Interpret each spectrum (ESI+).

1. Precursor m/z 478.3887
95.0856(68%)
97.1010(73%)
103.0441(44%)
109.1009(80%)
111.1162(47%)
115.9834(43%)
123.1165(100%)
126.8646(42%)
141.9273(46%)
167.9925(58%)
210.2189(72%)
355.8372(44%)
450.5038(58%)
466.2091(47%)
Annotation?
Tentative composition C29H52NO4+. Eluted at 3933 s.

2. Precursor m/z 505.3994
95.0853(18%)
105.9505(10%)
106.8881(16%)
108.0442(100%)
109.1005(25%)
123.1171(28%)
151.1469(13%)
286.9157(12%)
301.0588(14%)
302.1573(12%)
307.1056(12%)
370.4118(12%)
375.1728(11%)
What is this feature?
Tentative composition C30H53N2O4+. This scan alone may not settle the call. (p = 0.74). Eluted at 4001 s.
Peak formulas, by exact mass: 95.0853 C7H11+; 108.0442 C6H6NO+; 109.1005 C8H13+; 123.1171 C9H15+; 151.1469 C11H19+

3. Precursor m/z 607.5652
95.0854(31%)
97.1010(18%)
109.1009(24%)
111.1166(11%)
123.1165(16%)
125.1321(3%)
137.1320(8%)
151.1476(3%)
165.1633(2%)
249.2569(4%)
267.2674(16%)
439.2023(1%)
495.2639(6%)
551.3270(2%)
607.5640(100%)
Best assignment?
The ion is C39H75O4+. (p = 1.00). Eluted at 3894 s.
Peak formulas, by exact mass: 95.0854 C7H11+; 97.1010 C7H13+; 109.1009 C8H13+; 111.1166 C8H15+; 123.1165 C9H15+; 125.1321 C9H17+; 137.1320 C10H17+; 151.1476 C11H19+; 165.1633 C12H21+; 249.2569 C18H33+; 267.2674 C18H35O+; 607.5640 precursor

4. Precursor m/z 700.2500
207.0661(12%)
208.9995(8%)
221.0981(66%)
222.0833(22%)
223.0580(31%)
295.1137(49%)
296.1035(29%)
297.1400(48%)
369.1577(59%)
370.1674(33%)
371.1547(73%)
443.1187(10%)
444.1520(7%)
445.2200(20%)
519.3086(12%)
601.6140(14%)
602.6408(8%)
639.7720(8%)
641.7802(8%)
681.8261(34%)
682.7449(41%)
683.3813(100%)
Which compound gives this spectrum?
Likely siloxane background ion. This scan alone may not settle the call. (p = 0.93). Eluted at 3809 s.

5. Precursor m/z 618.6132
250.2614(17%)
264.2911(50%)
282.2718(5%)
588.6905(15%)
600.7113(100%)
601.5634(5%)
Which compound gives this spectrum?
The ion is C41H80NO2+. This scan alone may not settle the call. Some main peaks are unassigned, so the spectrum may be mixed. Eluted at 3875 s.

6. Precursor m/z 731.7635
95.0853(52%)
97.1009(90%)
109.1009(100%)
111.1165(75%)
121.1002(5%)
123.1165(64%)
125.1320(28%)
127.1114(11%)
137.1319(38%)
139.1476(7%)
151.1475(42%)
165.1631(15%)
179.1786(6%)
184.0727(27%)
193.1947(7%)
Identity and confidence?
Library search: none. Tentative formulas, best first: C50H99O2+, score 0.59. The first would be C50H98O2 as [M+H]+. Under C50H99O2+: fragments: 193.1947 C14H25+, 179.1786 C13H23+, 165.1631 C12H21+, 151.1475 C11H19+, 139.1476 C10H19+, 137.1319 C10H17+, 127.1114 C8H15O+, 125.1320 C9H17+, 123.1165 C9H15+, 121.1002 C9H13+, 111.1165 C8H15+, 109.1009 C8H13+, 97.1009 C7H13+, 95.0853 C7H11+. Eluted at 4003 s.

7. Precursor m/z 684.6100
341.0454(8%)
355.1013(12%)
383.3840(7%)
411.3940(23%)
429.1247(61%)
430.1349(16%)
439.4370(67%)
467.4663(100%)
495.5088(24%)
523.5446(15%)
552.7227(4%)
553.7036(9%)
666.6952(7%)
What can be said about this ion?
The ion is C41H82NO6+. Class: Glycerolipids. This scan alone may not settle the call. (p = 0.97). Eluted at 3946 s.
Peak formulas, by exact mass: 383.3840 C25H51O2+; 495.5088 C33H67O2+; 523.5446 C35H71O2+

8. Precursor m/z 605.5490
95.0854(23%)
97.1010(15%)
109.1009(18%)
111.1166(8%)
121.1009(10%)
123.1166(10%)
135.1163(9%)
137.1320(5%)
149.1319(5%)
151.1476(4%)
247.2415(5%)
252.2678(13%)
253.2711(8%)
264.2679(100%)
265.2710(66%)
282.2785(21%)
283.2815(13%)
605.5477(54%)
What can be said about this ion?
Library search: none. Formula: undetermined. Low-mass fragments fit 137.1320 C10H17+, 135.1163 C10H15+, 123.1166 C9H15+, 121.1009 C9H13+, 111.1166 C8H15+, 109.1009 C8H13+, 97.1010 C7H13+, 95.0854 C7H11+. Eluted at 3809 s.

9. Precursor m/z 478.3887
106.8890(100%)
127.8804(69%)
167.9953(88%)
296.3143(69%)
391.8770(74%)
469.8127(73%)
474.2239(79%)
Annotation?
Tentative composition C29H52NO4+. Another ion of the same compound would help confirm this. Eluted at 3993 s.

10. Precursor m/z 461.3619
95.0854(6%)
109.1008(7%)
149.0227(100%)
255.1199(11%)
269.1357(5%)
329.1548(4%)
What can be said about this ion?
Tentative composition C29H49O4+. This spectrum alone may not be enough to confirm it. (p = 0.59). Eluted at 3967 s.
Peak formulas, by exact mass: 95.0854 C7H11+; 109.1008 C8H13+; 149.0227 C8H5O3+

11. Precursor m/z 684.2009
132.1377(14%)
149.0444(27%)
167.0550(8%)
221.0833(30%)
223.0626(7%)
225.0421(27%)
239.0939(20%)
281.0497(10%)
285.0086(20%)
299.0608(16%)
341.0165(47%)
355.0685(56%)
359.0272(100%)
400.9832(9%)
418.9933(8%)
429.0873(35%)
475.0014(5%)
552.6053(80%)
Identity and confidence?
Likely siloxane background ion. (p = 0.95). Eluted at 4008 s.

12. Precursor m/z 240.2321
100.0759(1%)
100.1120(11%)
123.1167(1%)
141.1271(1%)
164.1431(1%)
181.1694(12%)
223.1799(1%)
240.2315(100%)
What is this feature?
Tentative composition C15H30NO+. (p = 0.64). Eluted at 3892 s.
Peak formulas, by exact mass: 100.0759 C5H10NO+; 100.1120 C6H14N+; 123.1167 C9H15+; 141.1271 C9H17O+; 240.2315 precursor

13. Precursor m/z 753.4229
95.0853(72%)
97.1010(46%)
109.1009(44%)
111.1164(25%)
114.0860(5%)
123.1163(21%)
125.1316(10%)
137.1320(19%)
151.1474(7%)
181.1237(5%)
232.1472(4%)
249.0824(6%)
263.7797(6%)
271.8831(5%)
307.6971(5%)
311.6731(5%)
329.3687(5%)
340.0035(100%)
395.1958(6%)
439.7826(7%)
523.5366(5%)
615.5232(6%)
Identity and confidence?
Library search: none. Formula: undetermined. Low-mass fragments fit 137.1320 C10H17+, 125.1316 C9H17+, 123.1163 C9H15+, 111.1164 C8H15+, 109.1009 C8H13+, 97.1010 C7H13+, 95.0853 C7H11+. Eluted at 3833 s.

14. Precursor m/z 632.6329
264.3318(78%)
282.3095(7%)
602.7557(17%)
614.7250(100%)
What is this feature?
The ion is C42H82NO2+. This scan alone may not settle the call. Some main peaks are unassigned, so the spectrum may be mixed. Eluted at 3920 s.

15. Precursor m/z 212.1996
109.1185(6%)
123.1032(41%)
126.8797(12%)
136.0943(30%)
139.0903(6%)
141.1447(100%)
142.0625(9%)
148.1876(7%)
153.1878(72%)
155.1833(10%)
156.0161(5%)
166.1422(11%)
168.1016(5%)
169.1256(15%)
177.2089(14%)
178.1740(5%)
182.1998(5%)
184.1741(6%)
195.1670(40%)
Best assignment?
Tentative composition C13H26NO+. This scan alone may not settle the call. Some main peaks are unassigned, so the spectrum may be mixed. Eluted at 3838 s.

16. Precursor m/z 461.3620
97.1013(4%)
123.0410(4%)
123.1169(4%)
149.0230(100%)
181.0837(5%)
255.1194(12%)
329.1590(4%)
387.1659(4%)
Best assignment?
Tentative composition C29H49O4+. This spectrum alone may not be enough to confirm it. (p = 0.63). Eluted at 3905 s.
Peak formulas, by exact mass: 97.1013 C7H13+; 123.1169 C9H15+; 149.0230 C8H5O3+

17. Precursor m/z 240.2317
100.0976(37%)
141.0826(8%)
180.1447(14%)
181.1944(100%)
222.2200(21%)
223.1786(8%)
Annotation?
Tentative composition C15H30NO+. (p = 0.86). Eluted at 3954 s.
Peak formulas, by exact mass: 181.1944 C13H25+; 222.2200 C15H28N+

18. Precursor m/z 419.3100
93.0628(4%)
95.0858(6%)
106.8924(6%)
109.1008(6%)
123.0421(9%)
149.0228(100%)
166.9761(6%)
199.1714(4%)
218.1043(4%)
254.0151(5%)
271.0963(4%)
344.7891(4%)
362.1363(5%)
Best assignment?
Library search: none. Formula: undetermined. Low-mass fragments fit 109.1008 C8H13+, 95.0858 C7H11+. Eluted at 3862 s.

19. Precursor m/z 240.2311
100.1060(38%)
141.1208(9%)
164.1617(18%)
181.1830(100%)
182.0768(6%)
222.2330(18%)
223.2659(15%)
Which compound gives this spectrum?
Tentative composition C15H30NO+. (p = 0.52). Eluted at 3824 s.

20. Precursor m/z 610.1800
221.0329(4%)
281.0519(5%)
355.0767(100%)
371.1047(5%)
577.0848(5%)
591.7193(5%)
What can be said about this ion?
Likely siloxane background ion. This scan alone may not settle the call. (p = 0.92). Eluted at 3905 s.

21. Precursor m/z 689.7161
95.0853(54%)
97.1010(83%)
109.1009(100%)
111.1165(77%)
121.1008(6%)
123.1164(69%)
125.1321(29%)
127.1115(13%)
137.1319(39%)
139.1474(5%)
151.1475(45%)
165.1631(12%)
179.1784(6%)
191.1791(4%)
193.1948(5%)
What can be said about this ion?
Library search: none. Tentative formulas, best first: C47H93O2+, score 0.74. The first would be C47H92O2 as [M+H]+. Under C47H93O2+: peaks explained: 193.1948 C14H25+, 191.1791 C14H23+, 179.1784 C13H23+, 165.1631 C12H21+, 151.1475 C11H19+, 139.1474 C10H19+, 137.1319 C10H17+, 127.1115 C8H15O+, 125.1321 C9H17+, 123.1164 C9H15+, 121.1008 C9H13+, 111.1165 C8H15+, 109.1009 C8H13+, 97.1010 C7H13+, 95.0853 C7H11+. Eluted at 3908 s.

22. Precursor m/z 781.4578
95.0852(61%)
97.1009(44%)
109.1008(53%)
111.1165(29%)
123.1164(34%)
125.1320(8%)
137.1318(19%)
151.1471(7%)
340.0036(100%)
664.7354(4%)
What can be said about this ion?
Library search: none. Formula: undetermined. Low-mass fragments fit 125.1320 C9H17+, 123.1164 C9H15+, 111.1165 C8H15+, 109.1008 C8H13+, 97.1009 C7H13+, 95.0852 C7H11+. Eluted at 3936 s.

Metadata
Species: Homo sapiens
Instrument: LTQ Orbitrap Velos
Preparation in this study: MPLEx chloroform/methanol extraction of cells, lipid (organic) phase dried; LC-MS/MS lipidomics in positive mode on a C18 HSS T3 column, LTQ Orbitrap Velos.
Time: 36 h
Material: primary lung fibroblasts
Treatment: icMERS-CoV infection
Method: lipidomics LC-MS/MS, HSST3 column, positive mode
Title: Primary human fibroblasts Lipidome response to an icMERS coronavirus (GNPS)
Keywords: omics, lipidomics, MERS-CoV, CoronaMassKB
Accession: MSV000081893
